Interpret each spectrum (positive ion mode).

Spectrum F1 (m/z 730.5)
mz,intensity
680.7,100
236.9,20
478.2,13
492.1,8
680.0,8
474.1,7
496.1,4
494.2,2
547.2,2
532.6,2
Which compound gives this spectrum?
Best ion formula, uncertain: C40H77NO8P+. A better scan would help confirm this. Eluted at 20.0 min.

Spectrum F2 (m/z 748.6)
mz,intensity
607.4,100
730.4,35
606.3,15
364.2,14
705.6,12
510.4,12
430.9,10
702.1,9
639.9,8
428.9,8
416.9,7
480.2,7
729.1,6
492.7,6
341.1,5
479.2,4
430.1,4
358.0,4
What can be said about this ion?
Best ion formula, uncertain: C42H87NO7P+. Eluted at 33.3 min.

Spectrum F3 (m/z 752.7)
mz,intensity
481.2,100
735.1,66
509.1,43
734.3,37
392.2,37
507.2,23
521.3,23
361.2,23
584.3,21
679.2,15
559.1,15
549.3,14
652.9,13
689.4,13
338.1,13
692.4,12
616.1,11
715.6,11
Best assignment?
Best ion formula, uncertain: C46H90NO6+. A better scan would help confirm this. Eluted at 53.8 min.

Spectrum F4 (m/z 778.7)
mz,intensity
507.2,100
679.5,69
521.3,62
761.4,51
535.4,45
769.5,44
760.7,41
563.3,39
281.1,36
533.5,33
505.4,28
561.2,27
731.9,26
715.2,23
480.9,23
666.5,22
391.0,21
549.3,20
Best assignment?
Best ion formula, uncertain: C48H92NO6+. Eluted at 55.9 min.

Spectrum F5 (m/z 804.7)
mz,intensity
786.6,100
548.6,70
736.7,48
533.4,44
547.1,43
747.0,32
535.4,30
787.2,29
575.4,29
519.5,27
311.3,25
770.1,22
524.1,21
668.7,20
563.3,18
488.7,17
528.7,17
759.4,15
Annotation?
Best ion formula, uncertain: C50H94NO6+. Eluted at 57.5 min.

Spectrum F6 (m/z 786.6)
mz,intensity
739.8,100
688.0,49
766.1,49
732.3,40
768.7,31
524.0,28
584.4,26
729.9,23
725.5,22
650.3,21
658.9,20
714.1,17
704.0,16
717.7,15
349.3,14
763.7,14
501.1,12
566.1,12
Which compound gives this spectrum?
Best ion formula, uncertain: C44H85NO8P+. Eluted at 67.7 min.

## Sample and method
Species: Homo sapiens
Preparation in this study: Lipid extraction from cultured fibroblasts; lipidomics by LC-MS.
Sample metadata: material: fibroblast cells; treatment: mock infection
Data set: MetaboLights MTBLS652 - GNPS Infection-Induced Peroxisome Biogenesis Is a Metabolic Strategy for Herpesvirus Replication
Accession: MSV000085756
